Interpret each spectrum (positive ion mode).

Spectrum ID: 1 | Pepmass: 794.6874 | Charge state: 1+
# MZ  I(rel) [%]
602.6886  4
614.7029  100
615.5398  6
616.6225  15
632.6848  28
Ion formula C48H92NO7+; adduct and structure open. This scan alone may not settle the call. Some main peaks are unassigned, so the spectrum may be mixed. Retention time: 24.5 min.

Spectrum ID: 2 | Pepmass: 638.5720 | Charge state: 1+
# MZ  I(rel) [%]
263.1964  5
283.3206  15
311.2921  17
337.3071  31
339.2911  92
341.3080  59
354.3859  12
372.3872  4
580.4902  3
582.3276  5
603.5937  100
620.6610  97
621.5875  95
Best ion formula, uncertain: C39H76NO5+. Retention time: 23.6 min.

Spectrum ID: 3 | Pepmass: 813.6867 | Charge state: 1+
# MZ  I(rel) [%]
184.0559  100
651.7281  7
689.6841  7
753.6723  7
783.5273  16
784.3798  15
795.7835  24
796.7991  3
Best ion formula, uncertain: C47H94N2O6P+. This scan alone may not settle the call. Some main peaks are unassigned, so the spectrum may be mixed. Retention time: 23.9 min.

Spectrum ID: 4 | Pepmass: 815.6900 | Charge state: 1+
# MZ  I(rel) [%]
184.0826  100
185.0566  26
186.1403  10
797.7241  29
Best ion formula, uncertain: C47H94N2O6P+. The selected precursor is its M+2 isotope peak. Retention time: 23.3 min.

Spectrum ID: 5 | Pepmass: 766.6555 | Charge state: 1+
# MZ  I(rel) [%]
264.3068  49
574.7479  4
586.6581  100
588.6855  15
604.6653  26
Ion formula C46H88NO7+; adduct and structure open. This scan alone may not settle the call. Retention time: 23.6 min.

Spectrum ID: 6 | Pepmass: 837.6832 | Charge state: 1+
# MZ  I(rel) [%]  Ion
146.9822  10  C2H5NaO4P+
654.6174  100
778.6094  46  C44H86NNaO6P+ (loss of C3H9N)
837.6829  5  C47H95N2NaO6P+ precursor
Probably SM 42:1;O2, C47H95N2O6P, as [M+Na]+. (p = 0.83). Retention time: 24.2 min.

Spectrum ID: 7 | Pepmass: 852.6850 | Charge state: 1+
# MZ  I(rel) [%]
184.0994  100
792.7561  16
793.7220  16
Best ion formula, uncertain: C50H95NO7P+. This scan alone may not settle the call. Retention time: 24.1 min.

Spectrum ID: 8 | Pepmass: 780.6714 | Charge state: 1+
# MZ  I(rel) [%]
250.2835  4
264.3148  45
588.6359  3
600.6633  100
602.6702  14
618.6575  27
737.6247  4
Ion formula C47H90NO7+; adduct and structure open. This scan alone may not settle the call. Retention time: 24.0 min.

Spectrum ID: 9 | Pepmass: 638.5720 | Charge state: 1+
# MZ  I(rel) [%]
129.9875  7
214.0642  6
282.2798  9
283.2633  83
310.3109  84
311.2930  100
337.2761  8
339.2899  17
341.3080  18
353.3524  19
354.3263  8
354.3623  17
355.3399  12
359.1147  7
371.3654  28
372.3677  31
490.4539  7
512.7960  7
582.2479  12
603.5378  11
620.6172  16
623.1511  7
Best ion formula, uncertain: C39H76NO5+. This scan alone may not settle the call. Retention time: 23.6 min.

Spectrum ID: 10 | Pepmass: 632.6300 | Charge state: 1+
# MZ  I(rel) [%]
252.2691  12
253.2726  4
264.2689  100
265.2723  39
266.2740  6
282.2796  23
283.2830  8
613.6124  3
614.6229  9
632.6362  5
Reads as inorganic or metal-containing ion. This scan alone may not settle the call. (p = 0.78). Retention time: 24.5 min.

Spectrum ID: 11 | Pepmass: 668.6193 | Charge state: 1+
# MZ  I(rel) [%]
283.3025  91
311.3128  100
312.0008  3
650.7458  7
Best ion formula, uncertain: C41H82NO5+. This scan alone may not settle the call. Some main peaks are unassigned, so the spectrum may be mixed. Retention time: 23.9 min.

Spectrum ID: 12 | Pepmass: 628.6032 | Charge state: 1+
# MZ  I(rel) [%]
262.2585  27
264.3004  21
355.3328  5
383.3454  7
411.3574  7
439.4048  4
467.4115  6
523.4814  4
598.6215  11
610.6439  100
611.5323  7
Ion formula C42H78NO2+; adduct and structure open. This scan alone may not settle the call. Some main peaks are unassigned, so the spectrum may be mixed. Retention time: 23.8 min.

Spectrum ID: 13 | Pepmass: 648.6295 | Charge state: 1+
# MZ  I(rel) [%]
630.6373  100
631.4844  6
Ion formula C42H82NO3+; adduct and structure open. This scan alone may not settle the call. Some main peaks are unassigned, so the spectrum may be mixed. Retention time: 24.5 min.

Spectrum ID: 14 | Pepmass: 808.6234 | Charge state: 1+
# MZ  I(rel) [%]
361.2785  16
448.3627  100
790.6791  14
Ion formula C47H87NO7P+; adduct and structure open. This scan alone may not settle the call. Retention time: 24.1 min.

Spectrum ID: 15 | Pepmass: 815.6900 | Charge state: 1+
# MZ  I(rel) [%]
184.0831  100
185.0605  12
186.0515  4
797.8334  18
Best ion formula, uncertain: C47H94N2O6P+. The selected precursor is its M+2 isotope peak. Retention time: 23.6 min.

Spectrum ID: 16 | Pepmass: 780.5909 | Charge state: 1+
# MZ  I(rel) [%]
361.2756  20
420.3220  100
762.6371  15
Best ion formula, uncertain: C45H83NO7P+. Retention time: 23.1 min.

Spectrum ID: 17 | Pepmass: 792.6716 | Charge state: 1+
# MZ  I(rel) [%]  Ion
252.2694  12  C17H34N+
264.2690  100  C18H34N+
265.2726  4
282.2798  12  C18H36NO+
612.6096  3
614.6248  5  C42H80NO+
Probably HexCer 42:2;O2, C48H91NO8, as [M+H-H2O]+. (p = 0.82). Retention time: 23.5 min.

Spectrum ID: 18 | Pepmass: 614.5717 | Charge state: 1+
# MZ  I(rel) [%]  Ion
93.0698  8  C7H9+
95.0849  5  C7H11+
107.0849  7  C8H11+
121.1008  9  C9H13+
133.0856  15
135.1176  7  C10H15+
164.0479  4
177.1119  6
227.2026  7
229.1456  4
264.2687  100  C18H34N+
278.2836  6  C19H36N+
283.2635  6  C18H35O2+
311.2966  6
368.3896  14  C24H50NO+
392.3894  93
427.3274  8
427.8329  6
Best ion formula, uncertain: C37H76NO5+. (p = 0.57). Retention time: 24.3 min.

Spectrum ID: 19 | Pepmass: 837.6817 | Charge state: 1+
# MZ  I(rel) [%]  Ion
146.9821  10  C2H5NaO4P+
654.6172  100
778.6092  43  C44H86NNaO6P+ (loss of C3H9N)
837.6867  12  C47H95N2NaO6P+ precursor
Probably SM 42:1;O2, C47H95N2O6P, as [M+Na]+. (p = 0.83). Retention time: 24.4 min.

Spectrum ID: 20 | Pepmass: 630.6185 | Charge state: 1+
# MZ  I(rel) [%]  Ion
252.2693  12  C17H34N+
264.2688  100  C18H34N+
282.2796  21  C18H36NO+
A weak lead: Cer 42:2;O2, C42H81NO3, [M+H-H2O]+. (p = 0.67). Retention time: 24.5 min.

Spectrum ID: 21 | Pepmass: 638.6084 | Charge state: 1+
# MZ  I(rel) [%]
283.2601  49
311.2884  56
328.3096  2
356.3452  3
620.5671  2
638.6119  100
Best ion formula, uncertain: C40H80NO4+. Some main peaks are unassigned, so the spectrum may be mixed. Retention time: 23.9 min.

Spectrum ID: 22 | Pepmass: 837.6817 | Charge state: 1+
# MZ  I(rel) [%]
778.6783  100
Ion formula C47H95N2NaO6P+; adduct and structure open. This scan alone may not settle the call. Retention time: 24.4 min.

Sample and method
Source: Homo sapiens
MS platform: LTQ Velos ETD
Study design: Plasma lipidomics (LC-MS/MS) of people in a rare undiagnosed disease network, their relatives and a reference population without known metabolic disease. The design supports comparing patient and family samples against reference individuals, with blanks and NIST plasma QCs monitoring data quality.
Method: LC-MS/MS lipidomics positive mode
Clinical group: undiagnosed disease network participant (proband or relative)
Material: blood plasma
Study: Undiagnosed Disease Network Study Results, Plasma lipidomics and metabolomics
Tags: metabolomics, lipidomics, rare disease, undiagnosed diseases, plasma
